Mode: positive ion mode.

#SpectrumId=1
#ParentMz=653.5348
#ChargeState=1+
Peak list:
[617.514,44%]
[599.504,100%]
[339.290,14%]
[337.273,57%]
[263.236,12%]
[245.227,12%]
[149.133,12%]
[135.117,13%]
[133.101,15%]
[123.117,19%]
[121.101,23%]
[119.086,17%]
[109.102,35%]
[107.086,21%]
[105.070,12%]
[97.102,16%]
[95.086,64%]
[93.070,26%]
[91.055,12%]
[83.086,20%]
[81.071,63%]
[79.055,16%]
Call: Best ion formula, uncertain: C39H73O7+. Eluted at 707 s.
Peak formulas, by exact mass: 617.514: C39H69O5+ (loss of 2 H2O) | 599.504: C39H67O4+ (loss of 3 H2O) | 339.290: C21H39O3+ | 245.227: C18H29+ | 149.133: C11H17+ | 135.117: C10H15+ | 133.101: C10H13+ | 123.117: C9H15+ | 121.101: C9H13+ | 119.086: C9H11+ | 109.102: C8H13+ | 107.086: C8H11+ | 105.070: C8H9+ | 97.102: C7H13+ | 95.086: C7H11+ | 93.070: C7H9+ | 91.055: C7H7+ | 83.086: C6H11+ | 81.071: C6H9+ | 79.055: C6H7+

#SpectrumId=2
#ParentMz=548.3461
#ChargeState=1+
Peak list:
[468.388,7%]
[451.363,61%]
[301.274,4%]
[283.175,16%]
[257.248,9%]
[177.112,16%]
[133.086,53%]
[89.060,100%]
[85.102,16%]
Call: [M+NH4]+ of C24H50O10S; a weak lead is CCCCCCCCCCCCOCCOCCOCCOCCOCCOCCOS(=O)(=O)O or something close to it. Class: Organic sulfuric acids and derivatives. (p = 0.70). Eluted at 708 s.
Candidates for C24H50O10S [M+NH4]+, with the chance of each: CCCCCCCCCCCCOCCOCCOCCOCCOCCOCCOS(=O)(=O)O, p=0.70 | other, p=0.30
Peak formulas, by exact mass: 451.363: C24H51O7+ (loss of H3NO3S) | 301.274: C18H37O3+ | 283.175: C12H27O7+ | 257.248: C16H33O2+ | 177.112: C8H17O4+ | 133.086: C6H13O3+ | 89.060: C4H9O2+ | 85.102: C6H13+

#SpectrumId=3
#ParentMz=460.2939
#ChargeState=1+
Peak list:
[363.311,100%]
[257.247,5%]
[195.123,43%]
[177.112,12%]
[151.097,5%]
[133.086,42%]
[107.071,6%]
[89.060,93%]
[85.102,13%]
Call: [M+NH4]+ of C20H42O8S; probably CCCCCCCCCCCCOCCOCCOCCOCCOS(=O)(=O)O or a near isomer. Class: Organic sulfuric acids and derivatives. (p = 0.75). Eluted at 709 s.
Candidates for C20H42O8S [M+NH4]+, with the chance of each: CCCCCCCCCCCCOCCOCCOCCOCCOS(=O)(=O)O, p=0.75 | other, p=0.25
Peak formulas, by exact mass: 363.311: C20H43O5+ (loss of H3NO3S) | 257.247: C16H33O2+ | 195.123: C8H19O5+ | 177.112: C8H17O4+ | 151.097: C6H15O4+ | 133.086: C6H13O3+ | 107.071: C4H11O3+ | 89.060: C4H9O2+ | 85.102: C6H13+

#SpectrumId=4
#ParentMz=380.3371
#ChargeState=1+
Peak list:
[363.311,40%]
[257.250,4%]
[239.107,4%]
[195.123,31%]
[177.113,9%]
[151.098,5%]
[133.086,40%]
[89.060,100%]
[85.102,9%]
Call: [M+NH4]+ of C20H42O5; probably 3,6,9,12-Tetraoxatetracosan-1-ol, CCCCCCCCCCCCOCCOCCOCCOCCO or a near isomer. Class: Organooxygen compounds. (p = 0.82). Eluted at 709 s.
Candidates for C20H42O5 [M+NH4]+, with the chance of each: 3,6,9,12-Tetraoxatetracosan-1-ol, CCCCCCCCCCCCOCCOCCOCCOCCO, p=0.82 | 2-[2-[2-[2-(3-methylundecoxy)ethoxy]ethoxy]ethoxy]ethanol, CCCCCCCCC(C)CCOCCOCCOCCOCCO, p=0.06 | other, p=0.12
Peak formulas, by exact mass: 363.311: C20H43O5+ (loss of NH3) | 195.123: C8H19O5+ (loss of C12H27N) | 151.098: C6H15O4+ | 85.102: C6H13+

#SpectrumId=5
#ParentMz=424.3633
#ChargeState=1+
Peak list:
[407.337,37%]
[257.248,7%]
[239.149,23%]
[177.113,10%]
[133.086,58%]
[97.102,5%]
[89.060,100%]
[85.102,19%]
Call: [M+NH4]+ of C22H46O6; probably Laureth-5, CCCCCCCCCCCCOCCOCCOCCOCCOCCO or a near isomer. Class: Organooxygen compounds. (p = 0.81). Eluted at 710 s.
Candidates for C22H46O6 [M+NH4]+, with the chance of each: Laureth-5, CCCCCCCCCCCCOCCOCCOCCOCCOCCO, p=0.81 | other, p=0.19
Peak formulas, by exact mass: 407.337: C22H47O6+ (loss of NH3) | 239.149: C10H23O6+ (loss of C12H27N) | 97.102: C7H13+ | 85.102: C6H13+

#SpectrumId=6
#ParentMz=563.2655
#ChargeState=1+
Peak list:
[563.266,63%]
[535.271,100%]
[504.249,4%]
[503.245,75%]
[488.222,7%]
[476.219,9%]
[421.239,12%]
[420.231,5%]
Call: Best ion formula, uncertain: C34H35N4O4+. Class: Tetrapyrroles and derivatives. (p = 0.82). Eluted at 712 s.
Candidates for C34H34N4O4 [M+H]+, with the chance of each: C=CC1=C(C)c2cc3[nH]c(cc4nc(cc5[nH]c(cc1n2)c(C)c5CCC(=O)O)C(CCOC=O)=C4C)c(C)c3C=C, p=0.20 | other, p=0.80
Peak formulas, by exact mass: 563.266: precursor | 535.271: C33H35N4O3+ (loss of CO) | 503.245: C32H31N4O2+ (loss of C2H4O2) | 420.231: C25H30N3O3+ (loss of C9H5NO)

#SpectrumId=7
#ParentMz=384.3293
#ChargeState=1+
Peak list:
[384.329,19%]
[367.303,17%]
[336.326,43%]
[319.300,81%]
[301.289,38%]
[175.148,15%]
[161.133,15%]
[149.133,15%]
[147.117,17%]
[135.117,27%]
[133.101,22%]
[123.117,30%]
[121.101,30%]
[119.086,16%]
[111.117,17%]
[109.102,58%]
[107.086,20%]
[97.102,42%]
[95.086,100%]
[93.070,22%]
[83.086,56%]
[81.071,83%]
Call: Ion C23H46NOS+, likely [M+H]+ of C23H45NOS; structure open. (p = 0.85). Eluted at 713 s.
Peak formulas, by exact mass: 384.329: precursor | 367.303: C23H43OS+ (loss of NH3) | 336.326: C22H42NO+ (loss of CH4S) | 319.300: C22H39O+ (loss of CH7NS) | 301.289: C22H37+ (loss of CH9NOS) | 175.148: C13H19+ | 161.133: C12H17+ | 149.133: C11H17+ | 147.117: C11H15+ | 135.117: C10H15+ | 133.101: C10H13+ | 123.117: C9H15+ | 121.101: C9H13+ | 119.086: C9H11+ | 111.117: C8H15+ | 109.102: C8H13+ | 107.086: C8H11+ | 97.102: C7H13+ | 95.086: C7H11+ | 93.070: C7H9+ | 83.086: C6H11+ | 81.071: C6H9+

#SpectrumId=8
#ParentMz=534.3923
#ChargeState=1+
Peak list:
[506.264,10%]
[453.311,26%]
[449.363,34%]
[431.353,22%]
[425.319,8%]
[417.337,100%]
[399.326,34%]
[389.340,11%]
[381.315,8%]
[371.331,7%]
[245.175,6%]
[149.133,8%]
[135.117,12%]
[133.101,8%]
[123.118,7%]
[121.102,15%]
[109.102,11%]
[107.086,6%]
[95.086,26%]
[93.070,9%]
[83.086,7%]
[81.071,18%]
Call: Best ion formula, uncertain: C29H57ClNO5+. (p = 0.75). Eluted at 715 s.
Peak formulas, by exact mass: 425.319: C26H46ClO2+ (loss of C3H11NO3) | 371.331: C26H43O+ (loss of C3H14ClNO4) | 245.175: C13H25O4+ | 149.133: C11H17+ | 135.117: C10H15+ | 133.101: C10H13+ | 123.118: C9H15+ | 121.102: C9H13+ | 109.102: C8H13+ | 107.086: C8H11+ | 95.086: C7H11+ | 93.070: C7H9+ | 83.086: C6H11+ | 81.071: C6H9+

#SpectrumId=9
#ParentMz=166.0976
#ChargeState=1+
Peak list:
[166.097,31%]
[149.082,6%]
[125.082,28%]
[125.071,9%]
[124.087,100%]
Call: Ion C8H12N3O+, likely [M+H]+ of C8H11N3O; structure open. (p = 0.89). Eluted at 719 s.
Candidates for C8H11N3O [M+H]+, with the chance of each: N-(2,5-dimethylpyrimidin-4-yl)acetamide, CC(=O)Nc1nc(C)ncc1C (in silico), p=0.09 | CC(=O)Nc1cnc(C)nc1C (in silico), p=0.04 | CC(=O)Nc1nc(C)cnc1C (in silico), p=0.04 | other, p=0.83
Peak formulas, by exact mass: 166.097: precursor | 125.071: C6H9N2O+ (loss of C2H3N) | 124.087: C6H10N3+ (loss of C2H2O)

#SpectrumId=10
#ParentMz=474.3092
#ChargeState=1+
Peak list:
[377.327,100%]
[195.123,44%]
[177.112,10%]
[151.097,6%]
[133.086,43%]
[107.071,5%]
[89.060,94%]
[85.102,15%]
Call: [M+NH4]+ of C21H44O8S; a weak lead is CCCCCCCCCCCCCOCCOCCOCCOCCOS(=O)(=O)O or something close to it. Class: Organic sulfuric acids and derivatives. (p = 0.63). Eluted at 720 s.
Candidates for C21H44O8S [M+NH4]+, with the chance of each: CCCCCCCCCCCCCOCCOCCOCCOCCOS(=O)(=O)O, p=0.63 | other, p=0.37
Peak formulas, by exact mass: 377.327: C21H45O5+ (loss of H3NO3S) | 195.123: C8H19O5+ | 177.112: C8H17O4+ | 151.097: C6H15O4+ | 133.086: C6H13O3+ | 107.071: C4H11O3+ | 89.060: C4H9O2+ | 85.102: C6H13+

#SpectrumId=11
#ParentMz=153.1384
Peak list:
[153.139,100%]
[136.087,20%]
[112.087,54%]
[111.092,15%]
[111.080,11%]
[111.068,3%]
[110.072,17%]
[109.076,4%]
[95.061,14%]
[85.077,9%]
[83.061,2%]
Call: Losses from the precursor: C3H6 to 111.092, C5H8 to 85.077. Small ions: 111.092 C6H11N2+, 109.076 C6H9N2+, 95.061 C5H7N2+, 85.077 C4H9N2+. Eluted at 720 s.

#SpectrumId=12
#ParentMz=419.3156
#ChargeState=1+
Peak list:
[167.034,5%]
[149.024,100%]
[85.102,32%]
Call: [M+H]+ of C26H42O4; a weak lead is Diisononyl phthalate, CC(C)CCCCCCOC(=O)c1ccccc1C(=O)OCCCCCCC(C)C or something close to it. Class: Benzene and substituted derivatives. (p = 0.52). Eluted at 724 s.
Candidates for C26H42O4 [M+H]+, with the chance of each: Diisononyl phthalate, CC(C)CCCCCCOC(=O)c1ccccc1C(=O)OCCCCCCC(C)C, p=0.52 | Bis(3,5,5-trimethylhexyl) phthalate, CC(CCOC(=O)c1ccccc1C(=O)OCCC(C)CC(C)(C)C)CC(C)(C)C, p=0.06 | Dinonyl phthalate, CCCCCCCCCOC(=O)c1ccccc1C(=O)OCCCCCCCCC, p=0.05 | other, p=0.37
Peak formulas, by exact mass: 167.034: C8H7O4+ | 149.024: C8H5O3+ | 85.102: C6H13+

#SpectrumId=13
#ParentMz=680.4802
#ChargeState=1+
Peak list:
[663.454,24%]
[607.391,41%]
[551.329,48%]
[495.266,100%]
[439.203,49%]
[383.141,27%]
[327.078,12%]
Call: Likely Tris(2,4-di-tert-butylphenyl)phosphate, CC(C)(C)c1ccc(OP(=O)(Oc2ccc(C(C)(C)C)cc2C(C)(C)C)Oc2ccc(C(C)(C)C)cc2C(C)(C)C)c(C(C)(C)C)c1 (C42H63O4P, [M+NH4]+). Class: Organic phosphoric acids and derivatives. (p = 0.84). Eluted at 727 s.
Candidates for C42H63O4P [M+NH4]+, with the chance of each: Tris(2,4-di-tert-butylphenyl)phosphate, CC(C)(C)c1ccc(OP(=O)(Oc2ccc(C(C)(C)C)cc2C(C)(C)C)Oc2ccc(C(C)(C)C)cc2C(C)(C)C)c(C(C)(C)C)c1, p=0.84 | other, p=0.16
Peak formulas, by exact mass: 663.454: C42H64O4P+ (loss of NH3) | 607.391: C38H56O4P+ (loss of C4H11N) | 551.329: C34H48O4P+ (loss of C8H19N) | 495.266: C30H40O4P+ (loss of C12H27N) | 439.203: C26H32O4P+ | 383.141: C22H24O4P+ | 327.078: C18H16O4P+

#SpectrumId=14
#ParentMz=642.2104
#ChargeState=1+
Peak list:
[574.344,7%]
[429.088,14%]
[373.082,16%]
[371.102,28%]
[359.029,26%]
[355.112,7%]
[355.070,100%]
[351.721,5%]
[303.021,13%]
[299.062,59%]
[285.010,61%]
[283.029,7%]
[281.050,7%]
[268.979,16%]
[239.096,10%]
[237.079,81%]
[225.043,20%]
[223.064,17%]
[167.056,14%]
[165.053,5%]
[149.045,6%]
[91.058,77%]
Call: Reads as siloxane background ion. (p = 0.95). Eluted at 727 s.

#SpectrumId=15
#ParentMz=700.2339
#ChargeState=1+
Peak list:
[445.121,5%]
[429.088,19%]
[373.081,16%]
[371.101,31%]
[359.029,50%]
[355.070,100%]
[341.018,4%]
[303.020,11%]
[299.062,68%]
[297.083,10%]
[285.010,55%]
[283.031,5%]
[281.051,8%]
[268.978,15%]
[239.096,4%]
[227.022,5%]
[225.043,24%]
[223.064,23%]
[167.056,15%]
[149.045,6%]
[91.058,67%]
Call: Reads as siloxane background ion. (p = 0.95). Eluted at 728 s.

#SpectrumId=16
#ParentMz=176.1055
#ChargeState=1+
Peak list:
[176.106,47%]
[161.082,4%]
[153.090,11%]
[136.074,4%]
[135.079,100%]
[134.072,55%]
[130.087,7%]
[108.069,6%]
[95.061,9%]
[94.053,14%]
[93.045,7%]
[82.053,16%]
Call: Small ions: 134.072 C7H8N3+. Eluted at 730 s.

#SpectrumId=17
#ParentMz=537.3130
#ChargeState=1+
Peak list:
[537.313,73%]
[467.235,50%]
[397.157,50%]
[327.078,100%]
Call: Ion C33H46O4P+, likely [M+H]+ of C33H45O4P; structure open. Class: Organic phosphoric acids and derivatives. (p = 0.79). Eluted at 732 s.
Candidates for C33H45O4P [M+H]+, with the chance of each: tris[4-(2-methylbutan-2-yl)phenyl] phosphate, CCC(C)(C)c1ccc(OP(=O)(Oc2ccc(C(C)(C)CC)cc2)Oc2ccc(C(C)(C)CC)cc2)cc1, p=0.49 | tris[2-(2-methylbutan-2-yl)phenyl] phosphate, CCC(C)(C)c1ccccc1OP(=O)(Oc1ccccc1C(C)(C)CC)Oc1ccccc1C(C)(C)CC, p=0.03 | tris(4-pentan-3-ylphenyl) phosphate, CCC(CC)c1ccc(OP(=O)(Oc2ccc(C(CC)CC)cc2)Oc2ccc(C(CC)CC)cc2)cc1, p=0.03 | other, p=0.45
Peak formulas, by exact mass: 537.313: precursor | 467.235: C28H36O4P+ (loss of C5H10) | 397.157: C23H26O4P+ (loss of C10H20) | 327.078: C18H16O4P+

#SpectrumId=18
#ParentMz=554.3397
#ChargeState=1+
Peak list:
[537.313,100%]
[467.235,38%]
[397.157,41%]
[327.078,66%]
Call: Best ion formula, uncertain: C33H49NO4P+. (p = 0.73). Eluted at 732 s.
Candidates for C33H45O4P [M+NH4]+, with the chance of each: tris[4-(2-methylbutan-2-yl)phenyl] phosphate, CCC(C)(C)c1ccc(OP(=O)(Oc2ccc(C(C)(C)CC)cc2)Oc2ccc(C(C)(C)CC)cc2)cc1, p=0.46 | tris(4-pentylphenyl) phosphate, CCCCCc1ccc(OP(=O)(Oc2ccc(CCCCC)cc2)Oc2ccc(CCCCC)cc2)cc1, p=0.05 | other, p=0.49
Peak formulas, by exact mass: 537.313: C33H46O4P+ (loss of NH3) | 467.235: C28H36O4P+ (loss of C5H13N) | 397.157: C23H26O4P+ (loss of C10H23N) | 327.078: C18H16O4P+

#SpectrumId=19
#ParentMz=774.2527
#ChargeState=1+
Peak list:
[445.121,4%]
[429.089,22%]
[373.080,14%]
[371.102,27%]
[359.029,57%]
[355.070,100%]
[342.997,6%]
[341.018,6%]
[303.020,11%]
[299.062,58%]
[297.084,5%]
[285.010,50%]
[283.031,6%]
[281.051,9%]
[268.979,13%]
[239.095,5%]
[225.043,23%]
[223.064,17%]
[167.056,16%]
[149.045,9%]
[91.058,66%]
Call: Reads as siloxane background ion. (p = 0.95). Eluted at 734 s.

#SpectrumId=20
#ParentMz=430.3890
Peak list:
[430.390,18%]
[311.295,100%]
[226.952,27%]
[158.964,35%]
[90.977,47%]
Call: Ion formula C25H52NO4+; adduct and structure open. A better scan would help confirm this. Eluted at 735 s.

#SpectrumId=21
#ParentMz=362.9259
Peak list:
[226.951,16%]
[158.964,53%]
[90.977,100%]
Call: Reads as salt cluster ion (C5H5O10Na6+). (p = 0.94). Eluted at 742 s.

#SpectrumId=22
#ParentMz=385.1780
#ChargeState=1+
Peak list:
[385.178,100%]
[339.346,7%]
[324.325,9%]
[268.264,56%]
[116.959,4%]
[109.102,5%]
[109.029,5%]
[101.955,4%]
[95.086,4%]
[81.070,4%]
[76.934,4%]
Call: Small ions: 109.102 C8H13+, 109.029 C6H5O2+, 95.086 C7H11+, 81.070 C6H9+. Eluted at 742 s.

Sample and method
Source given for the study: environmental samples
Mass spectrometer: Q Exactive
Preparation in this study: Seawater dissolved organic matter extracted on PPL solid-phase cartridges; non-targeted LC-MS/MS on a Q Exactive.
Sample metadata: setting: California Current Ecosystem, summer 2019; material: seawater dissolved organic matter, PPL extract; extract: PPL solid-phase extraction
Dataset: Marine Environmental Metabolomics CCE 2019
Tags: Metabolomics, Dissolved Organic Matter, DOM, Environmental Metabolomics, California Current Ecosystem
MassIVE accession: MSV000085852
